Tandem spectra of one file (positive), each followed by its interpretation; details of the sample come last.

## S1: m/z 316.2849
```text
79.0544 (17) C6H7+
81.0702 (100) C6H9+
83.0857 (70) C6H11+
85.1014 (15) C6H13+
91.0544 (24) C7H7+
93.0700 (21) C7H9+
95.0856 (85) C7H11+
97.1013 (57) C7H13+
105.0700 (24) C8H9+
107.0856 (27) C8H11+
109.1013 (67) C8H13+
111.1169 (23) C8H15+
119.0855 (34) C9H11+
121.1013 (30) C9H13+
123.1170 (34) C9H15+
133.1013 (42) C10H13+
135.1170 (23) C10H15+
147.1171 (34) C11H15+
149.1325 (19) C11H17+
151.1118 (15) C10H15O+
161.1326 (29) C12H17+
163.1481 (19) C12H19+
175.1482 (27)
189.1637 (18)
245.2268 (69) C18H29+ (H9NO3 lost)
263.2372 (52) C18H31O+ (2 H2O + NH3 lost)
280.2637 (16) C18H34NO+ (2 H2O lost)
298.2730 (16)
```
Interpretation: [M+NH4]+ of C18H34O3; best candidate, uncertain: FA 18:1+1O, CCCCCCCCC1OC1CCCCCCCC(=O)O. (p = 0.51). Retention 9.5 min.
Chance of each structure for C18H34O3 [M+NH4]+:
- FA 18:1+1O, CCCCCCCCC1OC1CCCCCCCC(=O)O, p=0.51
- not listed, p=0.49

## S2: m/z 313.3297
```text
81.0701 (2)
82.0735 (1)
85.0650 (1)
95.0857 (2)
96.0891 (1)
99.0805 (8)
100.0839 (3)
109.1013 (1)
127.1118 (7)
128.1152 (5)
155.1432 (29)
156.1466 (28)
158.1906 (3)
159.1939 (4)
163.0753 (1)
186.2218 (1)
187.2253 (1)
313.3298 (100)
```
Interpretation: Ion formula probably C20H42NO+. The selected precursor is its M+1 isotope peak. (p = 0.57). Retention 9.7 min.

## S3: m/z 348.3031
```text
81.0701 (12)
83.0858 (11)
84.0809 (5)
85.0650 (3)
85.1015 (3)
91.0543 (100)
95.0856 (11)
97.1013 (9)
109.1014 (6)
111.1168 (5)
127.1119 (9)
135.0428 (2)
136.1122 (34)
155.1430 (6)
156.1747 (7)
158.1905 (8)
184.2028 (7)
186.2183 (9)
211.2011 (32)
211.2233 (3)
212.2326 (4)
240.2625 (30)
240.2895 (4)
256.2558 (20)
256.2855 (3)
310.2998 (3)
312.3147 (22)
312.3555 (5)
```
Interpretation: Small ions: 158.1905 C10H24N+, 156.1747 C10H22N+, 136.1122 C9H14N+, 127.1119 C8H15O+, 109.1014 C8H13+, 97.1013 C7H13+, 95.0856 C7H11+, 91.0543 C7H7+, 83.0858 C6H11+, 81.0701 C6H9+. Possible markers: 91.0543 (benzyl or tropylium). No formula scored well. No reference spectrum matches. Retention 9.8 min.

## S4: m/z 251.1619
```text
81.0703 (1)
91.0542 (1)
93.0699 (1)
95.0854 (1)
105.0700 (2) C8H9+
107.0855 (2) C8H11+
109.1017 (1)
117.0698 (1)
119.0855 (2) C9H11+
121.1012 (2) C9H13+
131.0857 (6) C10H11+
133.1015 (2) C10H13+
135.0806 (1)
145.1013 (8) C11H13+
147.1169 (2) C11H15+
149.0966 (1)
158.1093 (1)
159.1166 (2) C12H15+ (CH9NaO3 lost)
163.1117 (1)
173.0982 (1)
173.1327 (27) C13H17+ (H7NaO3 lost)
177.0911 (2)
177.1268 (1)
191.1070 (2)
191.1432 (6) C13H19O+ (H5NaO2 lost)
219.1382 (37)
233.1531 (1)
251.1622 (100) C13H24NaO3+ precursor
```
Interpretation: Likely formula C13H24O3 ([M+Na]+, ion C13H24NaO3+). This ion alone may not settle the call. (p = 0.93). Retention 9.6 min.

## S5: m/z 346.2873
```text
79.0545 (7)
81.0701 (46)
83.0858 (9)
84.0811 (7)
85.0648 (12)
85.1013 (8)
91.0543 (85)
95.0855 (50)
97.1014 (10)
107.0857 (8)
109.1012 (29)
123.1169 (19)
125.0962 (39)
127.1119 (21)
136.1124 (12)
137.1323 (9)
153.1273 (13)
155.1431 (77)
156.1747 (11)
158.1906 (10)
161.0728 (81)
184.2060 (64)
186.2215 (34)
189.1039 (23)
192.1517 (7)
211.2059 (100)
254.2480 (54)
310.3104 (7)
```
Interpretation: Small ions: 158.1906 C10H24N+, 156.1747 C10H22N+, 155.1431 C10H19O+, 137.1323 C10H17+, 136.1124 C9H14N+, 127.1119 C8H15O+, 125.0962 C8H13O+, 123.1169 C9H15+, 109.1012 C8H13+, 107.0857 C8H11+, 97.1014 C7H13+, 95.0855 C7H11+, 91.0543 C7H7+, 85.1013 C6H13+, 85.0648 C5H9O+, 84.0811 C5H10N+, 83.0858 C6H11+, 81.0701 C6H9+, 79.0545 C6H7+. Possible markers: 91.0543 (benzyl or tropylium). Tentative formulas, best first: C20H41ClNO+ (100% of fragment height). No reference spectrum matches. Retention 10.0 min.

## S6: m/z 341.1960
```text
81.0701 (5) C6H9+
85.0285 (8) C4H5O2+
91.0543 (2)
95.0492 (2)
95.0856 (5) C7H11+
99.0442 (4)
105.0698 (3)
109.1011 (3)
111.0805 (3)
113.0233 (14) C5H5O3+
115.0392 (3)
119.0856 (2)
121.1013 (3)
127.0753 (5) C7H11O2+
133.1013 (2)
135.0802 (3)
135.1168 (2)
141.0913 (6) C8H13O2+
145.0495 (4)
157.1010 (3)
179.1069 (6) C11H15O2+
197.1349 (2)
197.1534 (15) C12H21O2+
207.1018 (100) C12H15O3+
209.1543 (3)
235.0968 (40)
253.1072 (12) C13H17O5+ (C5H12O lost)
267.1211 (16)
```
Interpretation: Likely formula C18H28O6 ([M+H]+, ion C18H29O6+). (p = 0.88). Retention 10.0 min.

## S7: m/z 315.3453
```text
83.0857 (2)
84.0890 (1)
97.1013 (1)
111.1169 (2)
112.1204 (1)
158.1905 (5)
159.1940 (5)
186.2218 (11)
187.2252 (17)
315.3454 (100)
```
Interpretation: Ion formula probably C20H44NO+. The selected precursor is its M+1 isotope peak. Retention 9.7 min.

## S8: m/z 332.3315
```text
91.0543 (32) C7H7+
240.2688 (23) C16H34N+ (C7H8 lost)
332.3315 (100) C23H42N+ precursor
```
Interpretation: Benzyl-dimethyl-tetradecylammonium, CCCCCCCCCCCCCC[N+](C)(C)Cc1ccccc1 or a close isomer (C23H42N, [M]+). Likely class: Benzene and substituted derivatives. (p = 0.97). Retention 9.7 min.
Chance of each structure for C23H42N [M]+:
- Benzyl-dimethyl-tetradecylammonium, CCCCCCCCCCCCCC[N+](C)(C)Cc1ccccc1, p=0.97
- not listed, p=0.03

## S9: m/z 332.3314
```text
91.0543 (32) C7H7+
240.2689 (22) C16H34N+ (C7H8 lost)
332.3315 (100) C23H42N+ precursor
```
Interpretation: Benzyl-dimethyl-tetradecylammonium, CCCCCCCCCCCCCC[N+](C)(C)Cc1ccccc1 or a close isomer (C23H42N, [M]+). (p = 0.97). Retention 9.8 min.
Chance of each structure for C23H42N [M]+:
- Benzyl-dimethyl-tetradecylammonium, CCCCCCCCCCCCCC[N+](C)(C)Cc1ccccc1, p=0.97
- not listed, p=0.03

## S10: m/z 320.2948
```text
91.0543 (33) C7H7+
136.1120 (1)
156.1748 (1)
198.2217 (1)
212.2373 (30) C14H30N+
228.2323 (25) C14H30NO+ (C7H8 lost)
320.2951 (100) C21H38NO+ precursor
```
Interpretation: Likely formula C21H38NO ([M]+, ion C21H38NO+). Likely class: Benzene and substituted derivatives. (p = 0.90). Retention 9.9 min.
Chance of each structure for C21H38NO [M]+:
- benzyl-(12-hydroxydodecyl)-dimethylazanium, C[N+](C)(CCCCCCCCCCCCO)Cc1ccccc1, p=0.30
- benzyl-(2-hydroxydodecyl)-dimethylazanium, CCCCCCCCCCC(O)C[N+](C)(C)Cc1ccccc1, p=0.12
- benzyl-(11-hydroxydodecyl)-dimethylazanium, CC(O)CCCCCCCCCC[N+](C)(C)Cc1ccccc1, p=0.10
- not listed, p=0.48

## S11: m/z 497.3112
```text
79.0545 (5) C6H7+
81.0701 (18) C6H9+
85.0652 (7) C5H9O+
93.0698 (17) C7H9+
95.0492 (28) C6H7O+
95.0858 (13) C7H11+
105.0699 (7) C8H9+
107.0857 (16) C8H11+
109.0651 (16) C7H9O+
109.1013 (100) C8H13+
111.0806 (5) C7H11O+
119.0857 (10) C9H11+
121.1016 (9) C9H13+
123.1171 (10) C9H15+
131.0855 (6) C10H11+
135.0806 (7) C9H11O+
145.1014 (10) C11H13+
147.1164 (6) C11H15+
155.0705 (9) C8H11O3+
155.0856 (7) C12H11+
157.1020 (5) C12H13+
159.1170 (10) C12H15+
161.0969 (6) C11H13O+
177.1285 (5) C12H17O+
183.1175 (5) C14H15+
193.1583 (6) C13H21O+
201.1277 (5) C14H17O+
229.1223 (8) C15H17O2+
```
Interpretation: Likely formula C27H44O8 ([M+H]+, ion C27H45O8+). (p = 0.81). Retention 9.7 min.

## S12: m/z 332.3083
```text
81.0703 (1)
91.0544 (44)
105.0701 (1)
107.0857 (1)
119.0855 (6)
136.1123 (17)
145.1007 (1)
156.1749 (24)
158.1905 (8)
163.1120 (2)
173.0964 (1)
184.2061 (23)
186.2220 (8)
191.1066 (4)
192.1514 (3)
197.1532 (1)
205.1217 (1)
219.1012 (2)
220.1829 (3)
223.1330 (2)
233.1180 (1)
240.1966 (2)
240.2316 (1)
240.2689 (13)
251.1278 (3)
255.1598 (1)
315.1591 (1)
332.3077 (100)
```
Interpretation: Small ions: 158.1905 C10H24N+, 156.1749 C10H22N+, 119.0855 C9H11+, 91.0544 C7H7+. Possible markers: 91.0544 (benzyl or tropylium). No formula scored well. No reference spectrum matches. Retention 9.4 min.

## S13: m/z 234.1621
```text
79.0545 (7) C6H7+
81.0701 (29) C6H9+
83.0857 (49) C6H11+
85.0650 (4) C5H9O+
86.0602 (7) C4H8NO+
88.0758 (4) C4H10NO+
93.0700 (17) C7H9+
95.0856 (22) C7H11+
97.0649 (17) C6H9O+
97.1013 (38) C7H13+
100.0758 (16) C5H10NO+
107.0856 (35) C8H11+
109.1013 (10) C8H13+
111.0805 (18) C7H11O+
114.0915 (16) C6H12NO+
121.1013 (25) C9H13+
123.1168 (8) C9H15+
125.0962 (14) C8H13O+
128.1071 (8) C7H14NO+
135.1169 (13)
139.1119 (5)
142.1229 (4) C8H16NO+ (C4H9Cl lost)
156.1750 (5) C10H22N+ (C2H3ClO lost)
163.1483 (77)
181.1588 (36)
193.1587 (6)
198.1854 (27) C12H24NO+ (HCl lost)
234.1623 (100) C12H25ClNO+ precursor
```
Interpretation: Ion formula probably C12H25ClNO+. (p = 0.79). Retention 9.8 min.

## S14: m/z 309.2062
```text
79.0545 (3)
81.0700 (3)
85.0287 (4) C4H5O2+
95.0491 (3)
95.0856 (3)
105.0703 (3)
107.0856 (3)
109.0649 (3)
115.0391 (14) C5H7O3+
119.0856 (4) C9H11+
121.1012 (3)
123.0805 (3)
133.1012 (6) C10H13+
137.0598 (14) C8H9O2+
147.1169 (4)
151.0754 (4) C9H11O2+
157.1014 (2)
161.0963 (4)
165.0548 (6) C9H9O3+
175.1119 (9) C12H15O+
193.1225 (23) C12H17O2+
197.0810 (21) C10H13O4+
203.1075 (4)
207.1372 (3)
221.1172 (10) C13H17O3+ (C5H12O lost)
225.1122 (10) C12H17O4+ (C6H12 lost)
253.1436 (100) C14H21O4+ (C4H8 lost)
309.2075 (16) C18H29O4+ precursor
```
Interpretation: Likely formula C18H28O4 ([M+H]+, ion C18H29O4+). (p = 0.84). Retention 10.0 min.

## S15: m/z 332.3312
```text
91.0543 (31) C7H7+
240.2687 (22) C16H34N+ (C7H8 lost)
332.3313 (100) C23H42N+ precursor
```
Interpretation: Benzyl-dimethyl-tetradecylammonium, CCCCCCCCCCCCCC[N+](C)(C)Cc1ccccc1 or a close isomer (C23H42N, [M]+). Likely class: Benzene and substituted derivatives. (p = 0.97). Retention 9.9 min.
Chance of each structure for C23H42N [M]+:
- Benzyl-dimethyl-tetradecylammonium, CCCCCCCCCCCCCC[N+](C)(C)Cc1ccccc1, p=0.97
- not listed, p=0.03

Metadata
Source given for the study: environmental samples
MS platform: Q Exactive
Material: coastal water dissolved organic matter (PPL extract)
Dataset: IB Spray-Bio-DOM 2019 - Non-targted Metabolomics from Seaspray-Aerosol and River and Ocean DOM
